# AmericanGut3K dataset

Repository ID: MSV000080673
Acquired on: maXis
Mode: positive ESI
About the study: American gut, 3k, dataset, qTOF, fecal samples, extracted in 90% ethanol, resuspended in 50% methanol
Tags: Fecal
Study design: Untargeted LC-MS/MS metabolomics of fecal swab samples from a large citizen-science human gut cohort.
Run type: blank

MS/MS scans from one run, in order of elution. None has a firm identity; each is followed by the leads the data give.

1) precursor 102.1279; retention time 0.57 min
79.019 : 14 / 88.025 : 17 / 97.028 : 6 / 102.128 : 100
Best ion formula, uncertain: C6H16N+. This scan alone may not settle the call.

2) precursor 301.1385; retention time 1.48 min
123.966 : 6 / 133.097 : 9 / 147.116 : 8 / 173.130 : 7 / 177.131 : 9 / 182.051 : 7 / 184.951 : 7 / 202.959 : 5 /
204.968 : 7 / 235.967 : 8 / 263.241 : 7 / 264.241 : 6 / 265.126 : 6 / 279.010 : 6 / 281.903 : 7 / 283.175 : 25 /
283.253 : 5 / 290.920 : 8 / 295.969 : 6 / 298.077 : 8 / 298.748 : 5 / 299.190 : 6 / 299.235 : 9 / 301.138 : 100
Best ion formula, uncertain: C13H21N2O6+. The call may need more than this one scan.

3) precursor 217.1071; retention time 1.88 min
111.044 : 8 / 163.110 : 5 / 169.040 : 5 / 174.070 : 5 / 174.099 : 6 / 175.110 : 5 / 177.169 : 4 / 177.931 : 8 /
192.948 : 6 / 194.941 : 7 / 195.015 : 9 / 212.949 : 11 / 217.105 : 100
Best ion formula, uncertain: C10H17O5+. This ion alone may not settle the call.

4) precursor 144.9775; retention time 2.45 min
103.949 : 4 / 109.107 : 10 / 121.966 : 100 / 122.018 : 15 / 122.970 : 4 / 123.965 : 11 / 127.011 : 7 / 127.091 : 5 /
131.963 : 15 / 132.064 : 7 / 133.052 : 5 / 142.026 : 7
Reads as inorganic or metal-containing ion. (p = 0.80)

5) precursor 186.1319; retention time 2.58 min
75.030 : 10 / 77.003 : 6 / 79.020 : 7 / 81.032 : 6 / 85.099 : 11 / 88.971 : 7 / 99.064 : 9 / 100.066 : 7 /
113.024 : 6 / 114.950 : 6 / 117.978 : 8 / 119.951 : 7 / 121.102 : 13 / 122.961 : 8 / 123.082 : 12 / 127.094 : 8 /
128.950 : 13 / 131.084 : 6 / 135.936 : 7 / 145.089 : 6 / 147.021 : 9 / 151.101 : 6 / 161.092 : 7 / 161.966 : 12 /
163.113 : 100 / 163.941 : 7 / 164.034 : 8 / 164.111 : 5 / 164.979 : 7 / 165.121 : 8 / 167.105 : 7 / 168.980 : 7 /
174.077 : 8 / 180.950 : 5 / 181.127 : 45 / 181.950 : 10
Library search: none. Formula: undetermined.

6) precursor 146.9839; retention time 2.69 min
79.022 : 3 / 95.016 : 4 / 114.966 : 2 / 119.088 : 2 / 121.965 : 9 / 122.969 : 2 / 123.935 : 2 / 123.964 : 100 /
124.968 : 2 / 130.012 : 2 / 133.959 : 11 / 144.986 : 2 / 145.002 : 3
Reads as inorganic or metal-containing ion. (p = 0.80)

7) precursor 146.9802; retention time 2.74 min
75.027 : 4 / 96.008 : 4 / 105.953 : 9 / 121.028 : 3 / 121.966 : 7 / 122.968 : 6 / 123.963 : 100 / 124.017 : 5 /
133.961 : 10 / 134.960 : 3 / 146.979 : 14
Reads as inorganic or metal-containing ion. (p = 0.80)

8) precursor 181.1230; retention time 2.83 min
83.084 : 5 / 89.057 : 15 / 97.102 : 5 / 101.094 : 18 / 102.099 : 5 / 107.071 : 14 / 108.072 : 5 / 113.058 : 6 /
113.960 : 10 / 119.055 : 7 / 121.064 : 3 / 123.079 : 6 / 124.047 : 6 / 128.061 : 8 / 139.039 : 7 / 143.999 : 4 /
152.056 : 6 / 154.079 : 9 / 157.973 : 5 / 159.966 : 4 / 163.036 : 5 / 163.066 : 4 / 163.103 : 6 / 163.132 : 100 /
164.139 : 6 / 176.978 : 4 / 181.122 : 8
Best ion formula, uncertain: C11H17O2+. This scan alone may not settle the call. Some main peaks are unassigned, so the spectrum may be mixed.

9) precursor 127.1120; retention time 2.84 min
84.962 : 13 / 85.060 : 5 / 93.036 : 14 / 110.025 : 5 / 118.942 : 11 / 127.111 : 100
Best ion formula, uncertain: C8H15O+.

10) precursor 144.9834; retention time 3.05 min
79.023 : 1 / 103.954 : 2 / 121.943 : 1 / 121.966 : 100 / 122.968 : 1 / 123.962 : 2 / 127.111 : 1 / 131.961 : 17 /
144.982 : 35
Reads as inorganic or metal-containing ion. (p = 0.80)

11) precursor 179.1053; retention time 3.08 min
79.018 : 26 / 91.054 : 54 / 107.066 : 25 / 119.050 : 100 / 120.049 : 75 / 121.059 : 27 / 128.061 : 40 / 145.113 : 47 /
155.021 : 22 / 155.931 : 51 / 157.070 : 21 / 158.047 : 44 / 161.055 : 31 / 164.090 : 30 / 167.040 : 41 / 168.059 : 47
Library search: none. Formula: undetermined. Small ions: 91.054 C7H7+, 79.018 C5H3O+. Possible markers: 91.054 (benzyl or tropylium).

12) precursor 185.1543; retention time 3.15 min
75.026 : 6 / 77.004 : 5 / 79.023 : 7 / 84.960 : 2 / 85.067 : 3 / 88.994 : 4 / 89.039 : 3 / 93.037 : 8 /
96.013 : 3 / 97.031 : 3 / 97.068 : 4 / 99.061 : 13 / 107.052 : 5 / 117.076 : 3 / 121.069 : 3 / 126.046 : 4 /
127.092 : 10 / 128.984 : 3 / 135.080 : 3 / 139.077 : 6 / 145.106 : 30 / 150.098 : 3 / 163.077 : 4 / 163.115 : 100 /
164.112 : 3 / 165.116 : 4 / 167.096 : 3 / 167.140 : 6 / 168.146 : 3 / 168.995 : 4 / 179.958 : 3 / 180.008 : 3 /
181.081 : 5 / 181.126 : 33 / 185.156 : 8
Ion C11H21O2+, likely [M+H]+ of C11H20O2; structure open. Some main peaks are unassigned, so the spectrum may be mixed.

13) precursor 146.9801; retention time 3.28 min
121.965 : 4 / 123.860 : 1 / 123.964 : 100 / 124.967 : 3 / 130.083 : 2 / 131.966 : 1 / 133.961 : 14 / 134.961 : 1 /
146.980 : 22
Reads as inorganic or metal-containing ion. (p = 0.80)

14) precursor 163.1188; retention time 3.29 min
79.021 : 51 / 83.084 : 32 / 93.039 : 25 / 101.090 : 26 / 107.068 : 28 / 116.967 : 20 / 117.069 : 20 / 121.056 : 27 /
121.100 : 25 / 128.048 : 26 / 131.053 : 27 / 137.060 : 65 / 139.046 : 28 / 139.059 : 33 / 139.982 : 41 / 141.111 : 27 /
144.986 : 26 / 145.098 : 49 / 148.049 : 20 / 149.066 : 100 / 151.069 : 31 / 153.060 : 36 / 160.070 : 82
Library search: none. Formula: undetermined. Small ions: 83.084 C6H11+.

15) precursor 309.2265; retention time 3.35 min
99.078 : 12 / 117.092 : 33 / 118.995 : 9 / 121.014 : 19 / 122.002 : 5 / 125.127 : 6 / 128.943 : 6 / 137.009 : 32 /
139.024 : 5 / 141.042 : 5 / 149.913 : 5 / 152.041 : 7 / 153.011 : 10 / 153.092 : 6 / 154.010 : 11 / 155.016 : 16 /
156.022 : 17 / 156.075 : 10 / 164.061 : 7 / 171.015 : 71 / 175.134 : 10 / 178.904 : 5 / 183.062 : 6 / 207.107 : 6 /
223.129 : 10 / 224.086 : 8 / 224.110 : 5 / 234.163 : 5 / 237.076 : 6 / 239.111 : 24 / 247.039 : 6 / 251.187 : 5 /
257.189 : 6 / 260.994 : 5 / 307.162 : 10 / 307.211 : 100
Best ion formula, uncertain: C15H33O6+. The call may need more than this one scan.

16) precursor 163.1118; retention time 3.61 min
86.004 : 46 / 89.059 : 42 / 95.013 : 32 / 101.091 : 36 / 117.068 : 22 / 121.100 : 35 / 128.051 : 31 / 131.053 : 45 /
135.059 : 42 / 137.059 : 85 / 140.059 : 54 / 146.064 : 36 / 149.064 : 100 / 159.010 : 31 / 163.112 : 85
Best ion formula, uncertain: C11H15O+. This scan alone may not settle the call. Some main peaks are unassigned, so the spectrum may be mixed.
